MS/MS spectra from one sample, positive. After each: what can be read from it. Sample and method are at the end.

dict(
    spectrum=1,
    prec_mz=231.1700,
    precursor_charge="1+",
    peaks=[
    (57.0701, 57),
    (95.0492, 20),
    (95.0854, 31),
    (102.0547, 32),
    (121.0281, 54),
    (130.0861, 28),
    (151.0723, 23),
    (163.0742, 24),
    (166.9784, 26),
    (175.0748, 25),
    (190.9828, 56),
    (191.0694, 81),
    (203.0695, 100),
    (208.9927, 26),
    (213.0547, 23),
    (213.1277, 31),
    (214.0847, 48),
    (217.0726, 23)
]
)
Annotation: Ion formula probably C11H23N2O3+. A better scan would help confirm this. RT = 2.1 min

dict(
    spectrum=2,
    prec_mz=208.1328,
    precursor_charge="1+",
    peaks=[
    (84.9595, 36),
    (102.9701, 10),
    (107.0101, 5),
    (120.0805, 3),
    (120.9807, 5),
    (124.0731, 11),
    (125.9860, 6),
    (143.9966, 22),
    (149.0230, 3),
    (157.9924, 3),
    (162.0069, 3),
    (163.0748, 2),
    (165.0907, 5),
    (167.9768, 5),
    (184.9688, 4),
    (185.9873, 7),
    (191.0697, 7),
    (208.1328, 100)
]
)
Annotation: Ion formula probably C12H18NO2+. RT = 2.1 min

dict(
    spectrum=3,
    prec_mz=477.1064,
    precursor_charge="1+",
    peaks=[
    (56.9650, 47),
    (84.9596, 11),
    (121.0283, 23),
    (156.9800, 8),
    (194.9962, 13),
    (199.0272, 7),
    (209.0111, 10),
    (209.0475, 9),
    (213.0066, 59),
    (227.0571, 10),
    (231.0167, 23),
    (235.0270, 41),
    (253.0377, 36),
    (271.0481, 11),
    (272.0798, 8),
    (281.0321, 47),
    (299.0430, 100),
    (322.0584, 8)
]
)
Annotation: Reads as metal adduct ion. (p = 0.78). RT = 2.1 min

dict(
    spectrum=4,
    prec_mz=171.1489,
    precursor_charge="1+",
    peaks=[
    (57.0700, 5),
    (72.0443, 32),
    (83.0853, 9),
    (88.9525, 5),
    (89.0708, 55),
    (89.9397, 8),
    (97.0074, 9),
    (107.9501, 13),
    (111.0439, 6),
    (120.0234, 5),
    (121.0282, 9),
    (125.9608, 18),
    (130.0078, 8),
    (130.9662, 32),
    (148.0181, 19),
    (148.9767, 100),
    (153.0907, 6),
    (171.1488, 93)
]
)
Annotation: Ion formula probably C9H19N2O+. RT = 2.1 min

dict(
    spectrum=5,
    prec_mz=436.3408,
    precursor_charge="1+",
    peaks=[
    (57.0700, 10, "C4H9+"),
    (71.0855, 14, "C5H11+"),
    (90.9765, 5),
    (121.0282, 20, "C7H5O2+"),
    (149.0231, 100, "C8H5O3+"),
    (167.0332, 17, "C8H7O4+")
]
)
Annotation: C26H46NO4+; most likely C26H42O4 as [M+NH4]+. No structure assigned. Likely class: Benzene and substituted derivatives. (p = 0.89). RT = 2.1 min.
Ranked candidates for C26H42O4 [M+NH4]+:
- Dinonyl phthalate, CCCCCCCCCOC(=O)c1ccccc1C(=O)OCCCCCCCCC (11%)
- Octyl decyl phthalate, CCCCCCCCCCOC(=O)c1ccccc1C(=O)OCCCCCCCC (5%)
- 1-O-heptyl 2-O-undecyl benzene-1,2-dicarboxylate, CCCCCCCCCCCOC(=O)c1ccccc1C(=O)OCCCCCCC (4%)
- bis(2-ethylheptyl) benzene-1,2-dicarboxylate, CCCCCC(CC)COC(=O)c1ccccc1C(=O)OCC(CC)CCCCC (3%)
- other (77%)

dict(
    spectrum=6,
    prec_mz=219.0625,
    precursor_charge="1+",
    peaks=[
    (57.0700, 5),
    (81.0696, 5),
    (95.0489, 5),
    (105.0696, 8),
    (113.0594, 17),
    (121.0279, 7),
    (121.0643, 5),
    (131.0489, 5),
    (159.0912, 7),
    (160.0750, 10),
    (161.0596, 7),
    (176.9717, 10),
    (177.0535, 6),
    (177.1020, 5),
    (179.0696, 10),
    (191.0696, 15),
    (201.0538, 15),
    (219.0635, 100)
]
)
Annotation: Ion formula probably C10H12NaO4+. A better scan would help confirm this. RT = 2.1 min

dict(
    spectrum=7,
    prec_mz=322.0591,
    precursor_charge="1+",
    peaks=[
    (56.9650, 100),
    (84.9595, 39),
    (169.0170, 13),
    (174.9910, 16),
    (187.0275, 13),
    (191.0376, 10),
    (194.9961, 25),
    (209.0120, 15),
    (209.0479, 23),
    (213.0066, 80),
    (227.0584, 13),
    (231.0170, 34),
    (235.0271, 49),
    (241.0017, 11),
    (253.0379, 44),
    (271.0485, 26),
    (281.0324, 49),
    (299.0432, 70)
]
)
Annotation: Reads as calcium adduct ion (CaC13H16NO6+). (p = 0.72). RT = 2.0 min

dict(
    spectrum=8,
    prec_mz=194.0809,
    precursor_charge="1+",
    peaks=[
    (57.0337, 27, "C3H5O+"),
    (79.0541, 20, "C6H7+"),
    (81.0334, 20, "C5H5O+"),
    (81.0697, 24, "C6H9+"),
    (95.0490, 90, "C6H7O+ (loss of C4H5NO2)"),
    (97.0283, 90, "C5H5O2+ (loss of C5H7NO)"),
    (109.0646, 23, "C7H9O+ (loss of C3H3NO2)"),
    (113.9635, 54),
    (123.0438, 74, "C7H7O2+ (loss of C3H5NO)"),
    (125.0231, 16, "C6H5O3+ (loss of C4H7N)"),
    (131.9740, 36),
    (133.0646, 20, "C9H9O+ (loss of CH3NO2)"),
    (137.0595, 47, "C8H9O2+ (loss of C2H3NO)"),
    (150.0910, 25, "C9H12NO+ (loss of CO2)"),
    (151.0750, 22, "C9H11O2+ (loss of HNCO)"),
    (161.0593, 24),
    (178.0859, 100),
    (179.0701, 53)
]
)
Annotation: Composition C10H12NO3+; not identified further. A better scan would help confirm this. (p = 0.91). RT = 2.1 min

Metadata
Instrument: Q Exactive
Study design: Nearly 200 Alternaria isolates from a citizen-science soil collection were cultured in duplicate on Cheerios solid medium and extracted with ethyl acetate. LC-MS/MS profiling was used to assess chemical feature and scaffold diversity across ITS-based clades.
Time: 3 weeks
Method: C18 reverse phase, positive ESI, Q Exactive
Material: fungal culture extract
Run type: medium control
Extract: ethyl acetate
Title: Chemical and Genetic Fungal Diversity
